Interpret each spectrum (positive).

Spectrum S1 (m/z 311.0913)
mz 247.076 | abundance 1.00 | annotation C17H11O2+
mz 248.079 | abundance 0.16
mz 219.080 | abundance 0.14 | annotation C16H11O+
mz 265.087 | abundance 0.12 | annotation C17H13O3+
mz 237.089 | abundance 0.11 | annotation C16H13O2+
mz 311.093 | abundance 0.11 | annotation C18H15O5+ precursor
mz 145.064 | abundance 0.09 | annotation C10H9O+
mz 107.049 | abundance 0.08 | annotation C7H7O+
mz 211.075 | abundance 0.05 | annotation C14H11O2+
mz 275.068 | abundance 0.05 | annotation C18H11O3+
mz 210.069 | abundance 0.04
mz 223.079 | abundance 0.04
mz 218.070 | abundance 0.04
mz 199.037 | abundance 0.04 | annotation C12H7O3+
mz 231.080 | abundance 0.04 | annotation C17H11O+
mz 191.085 | abundance 0.04
mz 238.094 | abundance 0.04
mz 220.085 | abundance 0.04
-> Likely formula C18H14O5 ([M+H]+, ion C18H15O5+). RT = 287 s

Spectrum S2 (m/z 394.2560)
mz 394.256 | abundance 1.00 | annotation C20H37NNaO5+ precursor
mz 337.236 | abundance 0.10
mz 319.225 | abundance 0.07 | annotation C18H32NaO3+
-> Best ion formula, uncertain: C20H37NNaO5+. RT = 436 s

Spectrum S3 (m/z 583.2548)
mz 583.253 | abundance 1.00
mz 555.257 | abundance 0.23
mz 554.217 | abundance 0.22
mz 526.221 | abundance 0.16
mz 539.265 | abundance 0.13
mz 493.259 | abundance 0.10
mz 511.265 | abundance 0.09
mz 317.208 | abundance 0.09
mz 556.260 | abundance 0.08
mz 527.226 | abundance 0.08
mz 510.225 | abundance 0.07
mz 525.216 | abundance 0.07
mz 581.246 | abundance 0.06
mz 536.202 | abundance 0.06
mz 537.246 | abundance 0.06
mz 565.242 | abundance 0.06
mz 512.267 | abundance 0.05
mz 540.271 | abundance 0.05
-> Mass differences fit H2O to 565.242, CO to 555.257, CO2 to 539.265, CH2O2 to 537.246. Formula candidates: C33H35N4O6+ 0.09. RT = 499 s

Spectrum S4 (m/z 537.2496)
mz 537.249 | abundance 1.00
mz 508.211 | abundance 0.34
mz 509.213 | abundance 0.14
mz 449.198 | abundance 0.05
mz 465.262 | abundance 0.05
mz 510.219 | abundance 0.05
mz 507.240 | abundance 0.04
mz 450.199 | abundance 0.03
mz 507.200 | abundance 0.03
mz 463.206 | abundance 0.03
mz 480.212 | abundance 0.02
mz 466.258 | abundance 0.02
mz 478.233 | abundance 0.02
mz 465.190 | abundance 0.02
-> Mass differences fit CH2O to 507.240. Formula candidates: C31H37O8+ 0.37; C29H38NaO8+ 0.09. RT = 515 s

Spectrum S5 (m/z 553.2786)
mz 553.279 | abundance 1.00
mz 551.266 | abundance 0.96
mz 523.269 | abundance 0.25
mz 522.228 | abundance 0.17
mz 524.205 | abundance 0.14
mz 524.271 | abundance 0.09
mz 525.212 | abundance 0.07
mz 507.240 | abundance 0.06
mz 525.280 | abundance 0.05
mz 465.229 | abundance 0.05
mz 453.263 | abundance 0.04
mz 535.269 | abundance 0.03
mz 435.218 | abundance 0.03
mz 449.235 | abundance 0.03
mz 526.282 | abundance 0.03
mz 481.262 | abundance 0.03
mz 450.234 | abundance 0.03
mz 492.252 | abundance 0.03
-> Mass differences fit CH2O to 523.269. Formula candidates: C32H41O8+ 0.75; C30H42NaO8+ 0.09. Under C32H41O8+: main product ions: 525.280 C31H41O7+, 523.269 C31H39O7+, 507.240 C30H35O7+, 465.229 C28H33O6+. RT = 516 s

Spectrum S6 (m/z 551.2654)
mz 551.265 | abundance 1.00 | annotation C33H35N4O4+ precursor
mz 522.226 | abundance 0.25
mz 523.230 | abundance 0.11
mz 479.279 | abundance 0.05 | annotation C31H35N4O+
mz 463.214 | abundance 0.03 | annotation C29H27N4O2+
mz 492.247 | abundance 0.03
mz 521.252 | abundance 0.03 | annotation C32H33N4O3+
mz 524.241 | abundance 0.03
mz 493.188 | abundance 0.02 | annotation C29H25N4O4+
mz 449.200 | abundance 0.02 | annotation C28H25N4O2+
mz 450.239 | abundance 0.02
mz 464.215 | abundance 0.01
mz 478.230 | abundance 0.01
mz 495.235 | abundance 0.01 | annotation C30H31N4O3+
mz 479.206 | abundance 0.01 | annotation C29H27N4O3+
mz 509.260 | abundance 0.01 | annotation C31H33N4O3+
mz 534.256 | abundance 0.01
mz 533.255 | abundance 0.01 | annotation C33H33N4O3+
-> Likely formula C33H34N4O4 ([M+H]+, ion C33H35N4O4+). Class: Tetrapyrroles and derivatives. RT = 528 s.
Structure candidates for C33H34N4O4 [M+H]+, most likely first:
  CCCC1=C(C)c2cc3nc(cc4[nH]c(cc5[nH]c6c(c1n2)C(=O)OC(=O)c6c5C)C(CC)C4C)C(C(C)=O)=C3C 20%
  CCC1=C(C)C2=NC1=CC1=NC3=C(C(=O)OC(=O)C3=C1C)C1=NC(=CC3=NC(=C2)C(CC)=C3C)C(C)C1CCCO (in silico) 5%
  none of these 75%

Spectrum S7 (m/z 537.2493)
mz 537.249 | abundance 1.00 | annotation C32H33N4O4+ precursor
mz 464.220 | abundance 0.27 | annotation C31H30NO3+
mz 465.224 | abundance 0.09
mz 509.254 | abundance 0.06 | annotation C31H33N4O3+
mz 519.239 | abundance 0.04 | annotation C32H31N4O3+
mz 440.220 | abundance 0.04 | annotation C29H30NO3+
mz 408.230 | abundance 0.04
mz 477.225 | abundance 0.03 | annotation C30H29N4O2+
mz 466.227 | abundance 0.03
mz 463.249 | abundance 0.02 | annotation C30H31N4O+
mz 491.236 | abundance 0.02
mz 510.253 | abundance 0.02
mz 522.229 | abundance 0.02
mz 478.234 | abundance 0.02
mz 441.223 | abundance 0.02
mz 435.179 | abundance 0.02 | annotation C27H23N4O2+
mz 508.212 | abundance 0.02
mz 481.260 | abundance 0.02 | annotation C30H33N4O2+
-> Likely formula C32H32N4O4 ([M+H]+, ion C32H33N4O4+). Class: Tetrapyrroles and derivatives. RT = 562 s.
Structure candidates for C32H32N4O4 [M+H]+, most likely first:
  C=Cc1c(C)c2cc3nc(cc4[nH]c(cc5nc(cc1[nH]2)C(C)=C5CC)c(C)c4C(=O)O)C(CCC(=O)O)=C3C 10%
  CCC1=C(C)C2=CC3=NC(=CC4=NC(=CC5=NC(=CC1=N2)C(C)=C5)C(C)=C4CCC(=O)O)C(CCC(=O)O)=C3C 6%
  none of these 84%

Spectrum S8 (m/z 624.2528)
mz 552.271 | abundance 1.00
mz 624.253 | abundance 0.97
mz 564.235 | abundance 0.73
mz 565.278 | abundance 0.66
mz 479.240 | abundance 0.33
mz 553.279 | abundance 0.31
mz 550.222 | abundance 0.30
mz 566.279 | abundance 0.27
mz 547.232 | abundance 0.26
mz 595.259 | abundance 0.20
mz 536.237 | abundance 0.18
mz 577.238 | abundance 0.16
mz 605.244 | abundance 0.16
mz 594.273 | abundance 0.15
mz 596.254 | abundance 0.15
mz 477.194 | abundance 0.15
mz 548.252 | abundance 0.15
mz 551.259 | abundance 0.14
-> Mass differences fit CO to 596.254, C2H4O2 to 564.235. RT = 578 s

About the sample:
Source given for the study: Homo sapiens
Mass spectrometer: maXis
Project: Mattress Dust
Accession: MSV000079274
